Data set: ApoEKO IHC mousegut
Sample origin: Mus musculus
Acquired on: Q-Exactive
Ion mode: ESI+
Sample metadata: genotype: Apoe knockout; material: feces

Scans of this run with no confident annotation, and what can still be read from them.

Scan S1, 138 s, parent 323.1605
strong (>30%): 182.0817 [C9H12NO3+] 164.0707 [C9H10NO2+]
medium (5-30%): 183.0850 165.0741 136.0762 [C8H10NO+] 124.0761 [C7H10NO+]
Interpretation: Ion formula probably C16H23N2O5+.

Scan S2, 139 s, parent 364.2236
strong (>30%): 171.1494 [C9H19N2O+] 72.0811 [C4H10N+]
medium (5-30%): 253.1522 199.1448 [C10H19N2O2+] 172.1527 166.0865 [C9H12NO2+] 136.0763 [C8H10NO+] 120.0811 [C8H10N+] 86.0966 [C5H12N+] 70.0655 [C4H8N+]
weak (<5%): 347.1852 301.1800 265.1552 [C14H21N2O3+ (loss of C5H9NO)] 253.1188 241.1586 207.1136 201.0920 200.1487 182.0817 154.0842 126.0222 124.0761 119.0859 110.0715 84.0810 73.0844 55.0547
Interpretation: Likely Val-Val-Phe, CC(C)C(N)C(=O)NC(C(=O)NC(Cc1ccccc1)C(=O)O)C(C)C or a close isomer (C19H29N3O4, [M+H]+). Likely class: Polypeptides.
Chance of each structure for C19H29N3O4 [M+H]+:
Val-Val-Phe, CC(C)C(N)C(=O)NC(C(=O)NC(Cc1ccccc1)C(=O)O)C(C)C: 73%
none of these: 27%

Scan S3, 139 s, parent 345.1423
strong (>30%): 345.1423 [precursor] 204.0636 [C9H11NNaO3+] 185.1654 86.0965 [C5H12N+] 72.0811 [C4H10N+]
medium (5-30%): 215.1392 [C10H19N2O3+] 213.1602 187.1445 [C9H19N2O2+] 186.1688 142.1230 [C8H16NO+] 132.1023 [C6H14NO2+] 87.0999
weak (<5%): 294.1127 283.1691 281.1535 265.1589 245.1860 233.1497 231.1702 214.1637 207.0509 206.0422 205.0671 146.0576 110.0716 74.0603 70.0654 69.0702
Interpretation: Ion formula probably C16H22N2NaO5+. Another ion of the same compound would help confirm this.

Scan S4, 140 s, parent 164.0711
strong (>30%): 164.0707 [precursor] 136.0762 [C8H10NO+ (loss of CO)]
medium (5-30%): 142.9673 137.0794 124.0396 [C6H6NO2+ (loss of C3H4)] 120.0811 [C8H10N+ (loss of CO2)] 118.0353 100.0244
weak (<5%): 140.0712 124.0874 123.0556 123.0444 121.0652 120.0446 108.0808 107.0494 101.0253 95.0492 93.0700 91.0543 89.0598 83.0605 82.0140 57.0704
Interpretation: [M+H-H2O]+ of C9H11NO3; best candidate, uncertain: Tyrosine, NC(Cc1ccc(O)cc1)C(=O)O.
Chance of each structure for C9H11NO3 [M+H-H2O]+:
Tyrosine, NC(Cc1ccc(O)cc1)C(=O)O: 66%
none of these: 34%

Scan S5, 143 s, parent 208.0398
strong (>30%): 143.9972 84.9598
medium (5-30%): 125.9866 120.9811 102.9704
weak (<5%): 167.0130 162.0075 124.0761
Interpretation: Reads as calcium adduct ion (CaC7H10N3O2+).

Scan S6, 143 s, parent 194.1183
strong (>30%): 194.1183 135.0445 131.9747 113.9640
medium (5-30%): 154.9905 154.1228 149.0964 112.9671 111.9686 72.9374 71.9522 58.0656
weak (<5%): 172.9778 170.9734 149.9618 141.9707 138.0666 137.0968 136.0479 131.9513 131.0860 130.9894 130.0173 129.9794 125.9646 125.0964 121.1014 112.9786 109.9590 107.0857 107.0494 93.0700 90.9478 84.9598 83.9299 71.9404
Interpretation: Ion formula probably C11H16NO2+. Some main peaks are unassigned, so the spectrum may be mixed.

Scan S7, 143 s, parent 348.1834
strong (>30%): 348.1842 [precursor] 223.1695 [C14H23O2+] 205.1592 [C14H21O+] 190.1232 [C12H16NO+] 157.1337 120.0811 [C8H10N+] 86.0966 [C5H12N+]
medium (5-30%): 300.0904 288.0901 267.1750 266.1211 [C14H20NO2S+ (loss of C2H10O3)] 191.1185 185.1281 181.0865 [C10H13O3+] 163.0754 [C10H11O2+] 162.0915 [C10H12NO+] 149.0963 [C10H13O+] 145.1015 [C11H13+] 137.0966 [C9H13O+] 135.1173 [C10H15+] 135.0809 [C9H11O+] 133.1016 [C10H13+] 126.0224 [C2H8NO3S+] 125.0965 [C8H13O+] 121.1016 [C9H13+] 119.0859 [C9H11+] 115.0393 [C5H7O3+] 110.0715 109.1015 [C8H13+] 107.0857 [C8H11+] 95.0857 [C7H11+] 93.0700 [C7H9+] 81.0701 [C6H9+] 72.0811 [C4H10N+] 71.0495 [C4H7O+] 70.0655 [C4H8N+]
Interpretation: C16H30NO5S+; most likely C16H29NO5S as [M+H]+. No structure assigned. This scan alone may not settle the call.

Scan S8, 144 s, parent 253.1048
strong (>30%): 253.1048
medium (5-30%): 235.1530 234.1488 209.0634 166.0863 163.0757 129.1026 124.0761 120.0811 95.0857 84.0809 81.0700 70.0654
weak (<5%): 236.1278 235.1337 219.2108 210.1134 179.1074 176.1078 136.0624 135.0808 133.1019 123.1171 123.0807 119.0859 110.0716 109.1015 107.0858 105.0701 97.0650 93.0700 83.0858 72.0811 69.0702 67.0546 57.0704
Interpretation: Low-mass fragments fit 129.1026 C6H13N2O+, 124.0761 C7H10NO+, 123.1171 C9H15+, 123.0807 C8H11O+, 120.0811 C8H10N+, 110.0716 C5H8N3+, 109.1015 C8H13+, 107.0858 C8H11+, 97.0650 C6H9O+, 95.0857 C7H11+, 93.0700 C7H9+, 84.0809 C5H10N+, 83.0858 C6H11+, 81.0700 C6H9+, 72.0811 C4H10N+, 70.0654 C4H8N+, 69.0702 C5H9+, 67.0546 C5H7+, 57.0704 C4H9+. Often a marker: 120.0811 (phenylalanine immonium), 110.0716 (histidine immonium), 84.0809 (lysine or pipecolate immonium); isomers are possible.

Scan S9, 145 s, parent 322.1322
strong (>30%): 179.1071 [C11H15O2+] 151.1121 [C10H15O+] 126.0224 [C2H8NO3S+]
medium (5-30%): 304.1215 [C13H22NO5S+ (loss of H2O)] 182.0818 [C9H12NO3+] 180.1103 164.0707 [C9H10NO2+] 152.1153 133.1016 [C10H13+] 124.0761 [C7H10NO+] 123.1172 [C9H15+] 120.0812 [C8H10N+] 107.0857 [C8H11+] 93.0700 [C7H9+] 86.0965 [C5H12N+] 81.0701 [C6H9+] 70.0655 [C4H8N+]
weak (<5%): 322.1329 [precursor] 305.1240 161.0962 135.1174 127.0758 123.0808 121.1016 119.0860 109.1014 [C8H13+] 109.0650 [C7H9O+] 105.0702 95.0856 72.0811
Interpretation: Ion formula probably C13H24NO6S+.

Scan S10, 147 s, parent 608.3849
strong (>30%): 133.0864 [C6H13O3+] 89.0598 [C4H9O2+] 70.0655
medium (5-30%): 215.1393 187.1447 186.0879 177.1124 [C8H17O4+] 169.0609 136.0763 129.0663 120.0811 110.0716 87.0442 [C4H7O2+] 86.0966 84.0446 75.0556 74.0603 72.0811
weak (<5%): 316.1879 298.1769 197.1290 195.0886 183.1499 175.1193 173.1290 152.0344 143.1184 141.0665 134.0898 131.0709 130.0868 127.0869 104.0529 101.0711 90.0631 84.0809
Interpretation: Ion formula probably C26H58NO14+.

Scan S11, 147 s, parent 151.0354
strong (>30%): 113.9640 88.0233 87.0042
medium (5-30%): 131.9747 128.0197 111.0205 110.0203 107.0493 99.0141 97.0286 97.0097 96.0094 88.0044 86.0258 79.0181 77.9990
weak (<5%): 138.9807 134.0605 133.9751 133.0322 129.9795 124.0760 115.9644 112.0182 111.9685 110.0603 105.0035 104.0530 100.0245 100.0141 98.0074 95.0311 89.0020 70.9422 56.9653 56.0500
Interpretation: Low-mass fragments fit 97.0286 C5H5O2+.

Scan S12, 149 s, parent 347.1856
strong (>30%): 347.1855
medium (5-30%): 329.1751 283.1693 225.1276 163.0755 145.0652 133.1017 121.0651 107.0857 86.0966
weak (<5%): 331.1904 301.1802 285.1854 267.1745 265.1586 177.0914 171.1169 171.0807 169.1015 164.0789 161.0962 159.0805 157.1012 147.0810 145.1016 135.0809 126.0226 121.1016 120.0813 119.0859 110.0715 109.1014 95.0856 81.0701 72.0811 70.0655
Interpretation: Mass differences fit H2O to 329.1751, CH2O2 to 301.1802, CH2O2 + H2O to 283.1693. Low-mass fragments fit 171.1169 C13H15+, 169.1015 C13H13+, 157.1012 C12H13+, 145.1016 C11H13+, 135.0809 C9H11O+, 133.1017 C10H13+, 121.1016 C9H13+, 121.0651 C8H9O+, 120.0813 C8H10N+, 119.0859 C9H11+, 110.0715 C5H8N3+, 109.1014 C8H13+, 107.0857 C8H11+, 95.0856 C7H11+, 86.0966 C5H12N+, 81.0701 C6H9+, 72.0811 C4H10N+, 70.0655 C4H8N+. Often a marker: 86.0966 (leucine or isoleucine immonium); isomers are possible.

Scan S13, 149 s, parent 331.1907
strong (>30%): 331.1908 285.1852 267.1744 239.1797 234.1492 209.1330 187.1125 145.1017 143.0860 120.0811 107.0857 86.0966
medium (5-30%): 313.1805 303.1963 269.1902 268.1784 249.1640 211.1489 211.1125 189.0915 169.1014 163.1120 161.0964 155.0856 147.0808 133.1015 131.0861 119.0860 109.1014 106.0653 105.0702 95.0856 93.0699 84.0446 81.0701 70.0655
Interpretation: Mass differences fit H2O to 313.1805, CO to 303.1963, CH2O2 to 285.1852, CH2O2 + H2O to 267.1744. Low-mass fragments fit 169.1014 C13H13+, 163.1120 C11H15O+, 155.0856 C12H11+, 145.1017 C11H13+, 143.0860 C11H11+, 133.1015 C10H13+, 131.0861 C10H11+, 120.0811 C8H10N+, 119.0860 C9H11+, 109.1014 C8H13+, 107.0857 C8H11+, 106.0653 C7H8N+, 105.0702 C8H9+, 95.0856 C7H11+, 93.0699 C7H9+, 86.0966 C5H12N+, 84.0446 C4H6NO+, 81.0701 C6H9+, 70.0655 C4H8N+. Often a marker: 120.0811 (phenylalanine immonium), 86.0966 (leucine or isoleucine immonium), 84.0446 (glutamate or glutamine fragment); isomers are possible.

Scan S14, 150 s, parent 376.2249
strong (>30%): 217.1371 185.1654 [C10H21N2O+] 86.0966 [C5H12N+] 70.0655 [C4H8N+]
medium (5-30%): 331.1656 [C18H23N2O4+ (loss of C2H7N)] 279.1701 [C15H23N2O3+ (loss of C5H7NO)] 263.1394 [C14H19N2O3+] 257.1036 245.1316 229.1550 [C11H21N2O3+] 218.1405 213.1603 [C11H21N2O2+] 211.1445 [C11H19N2O2+] 183.1497 [C10H19N2O+] 172.1157 169.1336 [C9H17N2O+] 166.0866 [C9H12NO2+] 126.0225 120.0811 [C8H10N+] 104.0530 72.0811 [C4H10N+]
weak (<5%): 376.2258 [precursor] 345.1450 245.1860 [C12H25N2O3+] 244.0957 233.1651 [C14H21N2O+] 205.0977 188.0710 143.1183 [C7H15N2O+] 133.1015 116.0709 110.0715 71.0859 71.0688 69.0703 56.0500 [C3H6N+]
Interpretation: C20H30N3O4+; most likely C20H29N3O4 as [M+H]+. No structure assigned.

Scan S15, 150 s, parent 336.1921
strong (>30%): 166.0866 [C9H12NO2+] 143.1184 [C7H15N2O+] 120.0812 [C8H10N+] 86.0966 [C5H12N+]
medium (5-30%): 205.0976 [C11H13N2O2+] 180.0660 [C9H10NO3+] 177.1027 [C10H13N2O+] 171.1131 [C8H15N2O2+] 144.1215 132.1024 [C6H14NO2+] 126.0223 124.0761 [C7H10NO+] 121.0846
weak (<5%): 214.1078 [C10H16NO4+] 212.0921 196.0977 189.1237 167.0900 154.0865 152.0710 149.1327 133.0863 93.0699 89.0598 87.0999 70.0655
Interpretation: Tentatively Gly-Leu-Phe, CC(C)CC(NC(=O)CN)C(=O)NC(Cc1ccccc1)C(=O)O or a related isomer (C17H25N3O4, [M+H]+).
Chance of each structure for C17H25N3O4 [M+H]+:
Gly-Leu-Phe, CC(C)CC(NC(=O)CN)C(=O)NC(Cc1ccccc1)C(=O)O: 29%
Gly-Phe-Leu, CC(C)CC(NC(=O)C(Cc1ccccc1)NC(=O)CN)C(=O)O: 5%
Gly-Phe-Ile, CCC(C)C(NC(=O)C(Cc1ccccc1)NC(=O)CN)C(=O)O: 5%
Gly-Ile-Phe, CCC(C)C(NC(=O)CN)C(=O)NC(Cc1ccccc1)C(=O)O: 5%
none of these: 56%

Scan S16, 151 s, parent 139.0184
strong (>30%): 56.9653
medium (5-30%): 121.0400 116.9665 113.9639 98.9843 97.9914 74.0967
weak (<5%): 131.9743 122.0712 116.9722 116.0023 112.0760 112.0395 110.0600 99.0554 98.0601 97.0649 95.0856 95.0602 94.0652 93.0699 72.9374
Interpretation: Reads as inorganic or metal-containing ion. This scan alone may not settle the call.
